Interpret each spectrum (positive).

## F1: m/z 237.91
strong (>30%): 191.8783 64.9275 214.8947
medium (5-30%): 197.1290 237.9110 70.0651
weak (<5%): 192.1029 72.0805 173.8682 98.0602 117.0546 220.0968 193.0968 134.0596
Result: Likely inorganic or metal-containing ion. Retention time: 290 s.

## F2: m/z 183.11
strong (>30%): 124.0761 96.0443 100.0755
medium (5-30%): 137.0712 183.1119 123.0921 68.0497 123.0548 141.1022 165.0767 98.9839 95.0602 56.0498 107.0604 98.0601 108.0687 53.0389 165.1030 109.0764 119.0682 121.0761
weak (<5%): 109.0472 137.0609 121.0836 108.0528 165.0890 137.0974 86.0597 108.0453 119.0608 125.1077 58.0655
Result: Low-mass fragments fit 141.1022 C7H13N2O+, 137.0712 C7H9N2O+, 109.0764 C6H9N2+, 107.0604 C6H7N2+, 100.0755 C5H10NO+, 56.0498 C3H6N+. Retention time: 288 s.

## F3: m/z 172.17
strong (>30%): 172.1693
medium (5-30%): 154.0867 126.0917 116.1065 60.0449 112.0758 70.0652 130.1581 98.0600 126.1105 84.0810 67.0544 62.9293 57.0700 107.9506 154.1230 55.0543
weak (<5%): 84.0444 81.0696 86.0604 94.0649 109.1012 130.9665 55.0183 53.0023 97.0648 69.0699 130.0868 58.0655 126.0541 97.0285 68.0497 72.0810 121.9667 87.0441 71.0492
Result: Low-mass fragments fit 116.1065 C6H14NO+, 86.0604 C4H8NO+, 84.0810 C5H10N+, 72.0810 C4H10N+, 71.0492 C4H7O+, 70.0652 C4H8N+, 69.0699 C5H9+, 60.0449 C2H6NO+, 58.0655 C3H8N+, 57.0700 C4H9+, 55.0543 C4H7+. Commonly read as 84.0810 (lysine or pipecolate immonium), 70.0652 (proline immonium), though other structures fit. Retention time: 289 s.

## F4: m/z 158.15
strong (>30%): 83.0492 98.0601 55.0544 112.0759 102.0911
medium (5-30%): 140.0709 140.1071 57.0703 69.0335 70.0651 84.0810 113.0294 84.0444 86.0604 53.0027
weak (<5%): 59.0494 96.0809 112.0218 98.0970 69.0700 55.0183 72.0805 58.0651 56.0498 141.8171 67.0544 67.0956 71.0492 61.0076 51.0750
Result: No annotation. Retention time: 290 s.

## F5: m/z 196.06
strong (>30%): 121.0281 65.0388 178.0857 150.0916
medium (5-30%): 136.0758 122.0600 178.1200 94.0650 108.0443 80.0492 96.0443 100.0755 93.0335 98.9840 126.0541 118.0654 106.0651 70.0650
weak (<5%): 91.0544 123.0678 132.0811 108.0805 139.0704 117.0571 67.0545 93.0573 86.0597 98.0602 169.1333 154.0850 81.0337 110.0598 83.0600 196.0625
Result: Low-mass fragments fit 136.0758 C8H10NO+, 122.0600 C7H8NO+, 121.0281 C7H5O2+, 118.0654 C8H8N+, 108.0443 C6H6NO+, 106.0651 C7H8N+, 96.0443 C5H6NO+, 94.0650 C6H8N+, 93.0335 C6H5O+, 80.0492 C5H6N+, 70.0650 C4H8N+, 65.0388 C5H5+. Retention time: 292 s.

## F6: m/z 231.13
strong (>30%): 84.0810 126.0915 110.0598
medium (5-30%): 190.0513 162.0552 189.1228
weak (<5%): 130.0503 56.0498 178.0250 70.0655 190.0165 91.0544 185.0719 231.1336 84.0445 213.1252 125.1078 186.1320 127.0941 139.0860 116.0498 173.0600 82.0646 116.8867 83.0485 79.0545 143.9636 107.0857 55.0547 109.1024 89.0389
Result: Unknown. Retention time: 286 s.

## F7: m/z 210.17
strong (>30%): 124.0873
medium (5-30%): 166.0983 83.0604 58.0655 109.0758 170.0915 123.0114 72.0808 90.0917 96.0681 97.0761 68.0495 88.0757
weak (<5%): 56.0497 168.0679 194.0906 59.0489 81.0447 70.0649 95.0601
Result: Low-mass fragments fit 124.0873 C6H10N3+, 109.0758 C6H9N2+, 97.0761 C5H9N2+, 90.0917 C4H12NO+, 83.0604 C4H7N2+. Retention time: 288 s.

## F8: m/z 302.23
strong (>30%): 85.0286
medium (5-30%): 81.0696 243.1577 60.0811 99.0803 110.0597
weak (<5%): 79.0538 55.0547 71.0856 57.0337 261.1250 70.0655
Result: Low-mass fragments fit 99.0803 C6H11O+, 85.0286 C4H5O2+, 81.0696 C6H9+, 60.0811 C3H10N+. Commonly read as 85.0286 (the acylcarnitine marker), though other structures fit. Retention time: 289 s.

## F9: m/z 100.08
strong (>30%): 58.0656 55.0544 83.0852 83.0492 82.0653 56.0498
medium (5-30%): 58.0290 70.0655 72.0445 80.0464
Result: Unknown. Retention time: 293 s.

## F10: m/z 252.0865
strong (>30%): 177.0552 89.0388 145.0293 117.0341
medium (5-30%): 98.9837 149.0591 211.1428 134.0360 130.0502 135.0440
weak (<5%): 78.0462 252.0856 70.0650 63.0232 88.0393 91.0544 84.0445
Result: Low-mass fragments fit 130.0502 C5H8NO3+, 89.0388 C7H5+. Retention time: 292 s.

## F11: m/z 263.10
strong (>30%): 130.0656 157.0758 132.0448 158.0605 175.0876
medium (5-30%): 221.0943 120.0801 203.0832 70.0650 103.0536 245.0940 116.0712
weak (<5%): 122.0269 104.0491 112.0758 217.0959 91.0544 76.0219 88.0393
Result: Low-mass fragments fit 70.0650 C4H8N+. Retention time: 292 s.

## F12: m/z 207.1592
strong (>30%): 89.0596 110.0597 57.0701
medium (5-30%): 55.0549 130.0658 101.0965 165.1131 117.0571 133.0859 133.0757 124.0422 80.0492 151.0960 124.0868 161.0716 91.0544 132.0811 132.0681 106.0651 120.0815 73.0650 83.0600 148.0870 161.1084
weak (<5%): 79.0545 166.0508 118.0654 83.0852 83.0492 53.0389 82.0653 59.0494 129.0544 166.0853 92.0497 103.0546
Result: Low-mass fragments fit 165.1131 C8H13N4+, 148.0870 C8H10N3+, 133.0859 C6H13O3+, 133.0757 C8H9N2+, 132.0811 C9H10N+, 124.0868 C6H10N3+, 106.0651 C7H8N+, 101.0965 C6H13O+, 89.0596 C4H9O2+, 83.0600 C4H7N2+, 80.0492 C5H6N+, 73.0650 C4H9O+, 57.0701 C4H9+. Commonly read as 133.0859 (polyethylene glycol unit), 89.0596 (polyethylene glycol unit), though other structures fit. Retention time: 286 s.

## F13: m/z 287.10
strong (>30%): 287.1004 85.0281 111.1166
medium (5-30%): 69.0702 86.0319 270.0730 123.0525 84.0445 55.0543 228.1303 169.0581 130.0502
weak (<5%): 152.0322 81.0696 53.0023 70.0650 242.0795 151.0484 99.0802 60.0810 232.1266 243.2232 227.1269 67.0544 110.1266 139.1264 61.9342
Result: Low-mass fragments fit 130.0502 C5H8NO3+, 85.0281 C4H5O2+, 84.0445 C4H6NO+, 81.0696 C6H9+, 69.0702 C5H9+, 55.0543 C4H7+. Commonly read as 85.0281 (the acylcarnitine marker), 84.0445 (glutamate or glutamine fragment), though other structures fit. Retention time: 292 s.

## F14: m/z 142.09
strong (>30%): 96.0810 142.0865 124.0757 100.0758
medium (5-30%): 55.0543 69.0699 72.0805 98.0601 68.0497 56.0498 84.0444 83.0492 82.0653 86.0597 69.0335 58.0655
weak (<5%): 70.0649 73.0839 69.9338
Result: No confident match or formula. Retention time: 289 s.

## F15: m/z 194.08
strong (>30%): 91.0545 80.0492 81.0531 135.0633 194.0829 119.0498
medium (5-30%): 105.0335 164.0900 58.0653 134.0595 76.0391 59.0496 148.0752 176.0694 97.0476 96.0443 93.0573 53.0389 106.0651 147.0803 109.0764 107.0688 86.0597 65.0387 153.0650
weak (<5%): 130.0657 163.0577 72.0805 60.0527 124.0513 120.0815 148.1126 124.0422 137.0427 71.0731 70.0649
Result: Low-mass fragments fit 106.0651 C7H8N+, 96.0443 C5H6NO+, 91.0545 C7H7+, 86.0597 C4H8NO+, 80.0492 C5H6N+, 76.0391 C2H6NO2+, 65.0387 C5H5+, 58.0653 C3H8N+, 53.0389 C4H5+. Commonly read as 91.0545 (benzyl or tropylium), though other structures fit. Retention time: 290 s.

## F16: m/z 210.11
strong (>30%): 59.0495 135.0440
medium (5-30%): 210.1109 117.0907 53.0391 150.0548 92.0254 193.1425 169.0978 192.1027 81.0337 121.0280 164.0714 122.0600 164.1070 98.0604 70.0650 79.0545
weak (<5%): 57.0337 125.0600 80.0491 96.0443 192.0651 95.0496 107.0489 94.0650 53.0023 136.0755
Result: Low-mass fragments fit 117.0907 C6H13O2+, 98.0604 C5H8NO+, 70.0650 C4H8N+, 59.0495 C3H7O+. Retention time: 287 s.

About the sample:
Sample origin: Homo sapiens
Acquired on: Q Exactive
Preparation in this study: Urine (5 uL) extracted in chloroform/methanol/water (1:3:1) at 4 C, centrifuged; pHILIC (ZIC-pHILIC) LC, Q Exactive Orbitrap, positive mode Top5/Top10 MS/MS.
Clinical group: resistant hypertension patients
Smoking: Smoker
Extract: chloroform/methanol/water (1:3:1)
Material: urine
Method: pHILIC, Q Exactive, positive mode MS/MS
Title: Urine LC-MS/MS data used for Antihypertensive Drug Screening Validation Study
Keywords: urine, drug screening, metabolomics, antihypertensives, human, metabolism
